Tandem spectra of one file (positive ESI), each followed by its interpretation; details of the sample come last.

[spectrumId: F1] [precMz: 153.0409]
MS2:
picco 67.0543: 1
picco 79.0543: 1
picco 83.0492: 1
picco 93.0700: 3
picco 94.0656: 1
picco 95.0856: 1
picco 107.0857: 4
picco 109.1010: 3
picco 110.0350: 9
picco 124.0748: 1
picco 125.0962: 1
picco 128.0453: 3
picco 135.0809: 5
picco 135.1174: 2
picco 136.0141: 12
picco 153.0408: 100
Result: Ion C5H5N4O2+, likely [M+H]+ of C5H4N4O2; structure open. (p = 0.89). tR 6.2 min. Collision energy 30.
Peaks: 110.0350 C4H4N3O+; 153.0408 C5H5N4O2+ (precursor)
Structure candidates for C5H4N4O2 [M+H]+, most likely first: Oxypurinol, O=c1nc2[nH][nH]cc-2c(=O)[nH]1 0.39; 7,9-dihydro-3H-purine-2,8-dione, O=c1ncc2[nH]c(=O)[nH]c2[nH]1 0.03; something else 0.58

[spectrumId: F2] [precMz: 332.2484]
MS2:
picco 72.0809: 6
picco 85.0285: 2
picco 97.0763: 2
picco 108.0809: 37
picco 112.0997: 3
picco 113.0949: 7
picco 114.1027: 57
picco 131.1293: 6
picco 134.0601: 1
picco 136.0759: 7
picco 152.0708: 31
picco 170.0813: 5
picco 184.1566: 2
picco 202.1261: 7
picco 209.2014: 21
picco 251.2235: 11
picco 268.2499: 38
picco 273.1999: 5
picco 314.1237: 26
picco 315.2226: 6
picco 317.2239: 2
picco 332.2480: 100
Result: Neutral losses: NH3 to 315.2226. Fragments with one fitting formula: 131.1293 C5H15N4+, 114.1027 C5H12N3+, 108.0809 C7H10N+, 72.0809 C4H10N+. Ranked ion formulas (unconfirmed): C15H34N5OS+ (76% of fragment height). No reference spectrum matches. tR 7.2 min. Collision energy 30.

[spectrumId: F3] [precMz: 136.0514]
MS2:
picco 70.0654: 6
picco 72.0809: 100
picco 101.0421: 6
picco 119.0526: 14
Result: Fragments with one fitting formula: 72.0809 C4H10N+, 70.0654 C4H8N+. No formula scored well. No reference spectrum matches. The spectrum may be mixed. tR 7.3 min. Collision energy 30.

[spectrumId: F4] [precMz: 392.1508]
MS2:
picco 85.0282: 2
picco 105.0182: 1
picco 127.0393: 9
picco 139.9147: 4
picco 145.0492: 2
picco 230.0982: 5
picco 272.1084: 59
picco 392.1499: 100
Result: Fragments with one fitting formula: 127.0393 C6H7O3+. Ranked ion formulas (unconfirmed): C18H27NNaO5S+ (67% of fragment height); C13H31NO8PS+ (71% of fragment height). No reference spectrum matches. The spectrum may be mixed. tR 7.1 min. Collision energy 30.

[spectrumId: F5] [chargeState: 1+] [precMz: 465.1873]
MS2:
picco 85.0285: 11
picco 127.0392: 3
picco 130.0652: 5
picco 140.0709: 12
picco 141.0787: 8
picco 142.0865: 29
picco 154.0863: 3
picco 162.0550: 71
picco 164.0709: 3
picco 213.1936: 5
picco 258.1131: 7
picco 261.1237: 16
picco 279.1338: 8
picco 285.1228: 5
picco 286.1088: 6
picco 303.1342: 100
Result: Neutral losses: C6H10O5 to 303.1342. Ranked ion formulas (unconfirmed): C22H29N2O9+ (84% of fragment height). Top candidate: [M+H]+ of C22H28N2O9. If C22H29N2O9+: fragments: 303.1342 C16H19N2O4+, 285.1228 C16H17N2O3+, 279.1338 C14H19N2O4+, 261.1237 C14H17N2O3+, 258.1131 C15H16NO3+, 162.0550 C9H8NO2+, 142.0865 C7H12NO2+, 140.0709 C7H10NO2+, 130.0652 C9H8N+, 85.0285 C4H5O2+. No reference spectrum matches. tR 6.1 min. Collision energy 30.

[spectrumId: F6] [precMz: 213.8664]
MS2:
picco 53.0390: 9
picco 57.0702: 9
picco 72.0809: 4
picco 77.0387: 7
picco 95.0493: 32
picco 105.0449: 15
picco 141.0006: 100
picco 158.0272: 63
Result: No formula scored well. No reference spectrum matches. tR 6.3 min. Collision energy 30.

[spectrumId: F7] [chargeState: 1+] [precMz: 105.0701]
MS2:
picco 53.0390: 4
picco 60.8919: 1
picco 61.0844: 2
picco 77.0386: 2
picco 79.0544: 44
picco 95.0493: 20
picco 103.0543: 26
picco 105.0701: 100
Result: Ion formula C8H9+; adduct and structure open. tR 6.6 min. Collision energy 30.

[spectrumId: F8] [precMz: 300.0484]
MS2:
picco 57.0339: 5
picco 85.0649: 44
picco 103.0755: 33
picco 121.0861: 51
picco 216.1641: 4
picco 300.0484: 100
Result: Ranked ion formulas (unconfirmed): C8H15NO9P+ (88% of fragment height); C10H15KNO7+ (88% of fragment height). If C8H15NO9P+: main product ions: 121.0861 C5H13O3+, 103.0755 C5H11O2+, 85.0649 C5H9O+, 57.0339 C3H5O+. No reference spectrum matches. tR 7.3 min. Collision energy 30.

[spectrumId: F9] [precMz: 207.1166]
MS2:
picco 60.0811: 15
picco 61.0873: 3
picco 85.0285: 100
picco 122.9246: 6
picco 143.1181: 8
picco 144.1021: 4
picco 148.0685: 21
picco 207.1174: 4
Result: Ranked ion formulas (unconfirmed): C8H19N2O2S+ (74% of fragment height). Top candidate: [M+H]+ of C8H18N2O2S. If C8H19N2O2S+: peaks explained: 143.1181 C7H15N2O+, 85.0285 C4H5O2+, 60.0811 C3H10N+. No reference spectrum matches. The spectrum may be mixed. tR 7.0 min. Collision energy 30.

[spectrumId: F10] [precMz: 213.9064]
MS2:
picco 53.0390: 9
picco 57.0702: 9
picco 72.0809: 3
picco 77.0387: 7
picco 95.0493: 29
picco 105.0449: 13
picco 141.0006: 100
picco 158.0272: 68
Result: No formula scored well. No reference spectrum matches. The spectrum may be mixed. tR 6.4 min. Collision energy 30.

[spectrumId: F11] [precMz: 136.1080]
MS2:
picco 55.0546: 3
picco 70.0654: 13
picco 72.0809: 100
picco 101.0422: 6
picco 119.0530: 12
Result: Fragments with one fitting formula: 72.0809 C4H10N+, 70.0654 C4H8N+. Ranked ion formulas (unconfirmed): C4H14N3O2+ (73% of fragment height). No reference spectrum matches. The spectrum may be mixed. tR 7.3 min. Collision energy 30.

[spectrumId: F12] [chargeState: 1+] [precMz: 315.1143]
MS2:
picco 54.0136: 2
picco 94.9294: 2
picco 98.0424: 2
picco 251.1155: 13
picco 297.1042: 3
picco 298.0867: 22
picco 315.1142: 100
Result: Ion formula C12H24KN2O3S+; adduct and structure open. This ion alone may not settle the call. tR 7.1 min. Collision energy 30.

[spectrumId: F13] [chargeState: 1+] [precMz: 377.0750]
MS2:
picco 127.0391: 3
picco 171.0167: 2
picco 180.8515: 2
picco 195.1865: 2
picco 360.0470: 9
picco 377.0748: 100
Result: Ion formula C15H18KN2O7+; adduct and structure open. This ion alone may not settle the call. tR 6.7 min. Collision energy 30.

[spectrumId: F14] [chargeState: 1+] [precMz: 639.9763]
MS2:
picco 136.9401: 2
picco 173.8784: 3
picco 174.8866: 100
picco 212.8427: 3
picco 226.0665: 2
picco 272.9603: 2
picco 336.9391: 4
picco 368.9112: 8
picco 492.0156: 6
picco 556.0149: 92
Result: Likely inorganic or metal-containing ion. (p = 0.80). tR 6.9 min. Collision energy 30.

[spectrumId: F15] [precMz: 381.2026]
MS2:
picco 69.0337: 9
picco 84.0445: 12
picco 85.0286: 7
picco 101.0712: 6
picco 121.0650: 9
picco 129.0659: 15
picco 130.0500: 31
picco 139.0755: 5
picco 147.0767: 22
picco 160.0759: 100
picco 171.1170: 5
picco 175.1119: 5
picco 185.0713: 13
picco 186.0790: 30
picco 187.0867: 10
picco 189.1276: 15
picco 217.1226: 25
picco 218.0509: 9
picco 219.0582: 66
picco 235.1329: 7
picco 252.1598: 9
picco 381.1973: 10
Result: Ion C19H29N2O6+, likely [M+H]+ of C19H28N2O6; structure open. Class: Carboxylic acids and derivatives. (p = 0.73) The spectrum may be mixed. tR 6.0 min. Collision energy 30.
Peaks: 69.0337 C4H5O+; 84.0445 C4H6NO+; 85.0286 C4H5O2+; 101.0712 C4H9N2O+; 121.0650 C8H9O+; 129.0659 C5H9N2O2+; 130.0500 C5H8NO3+; 139.0755 C8H11O2+; 147.0767 C5H11N2O3+; 160.0759 C10H10NO+; 171.1170 C13H15+; 175.1119 C12H15O+; 185.0713 C11H9N2O+; 186.0790 C11H10N2O+•; 187.0867 C11H11N2O+; 189.1276 C13H17O+; 217.1226 C14H17O2+; 235.1329 C14H19O3+; 252.1598 C14H22NO3+

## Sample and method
Organism or sample type: Arabidopsis thaliana
Acquired on: Thermo Q Exactive HF hybrid Orbitrap
Run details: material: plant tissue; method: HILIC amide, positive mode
Dataset: Arabidopsis Nit1 knockout metabolomics
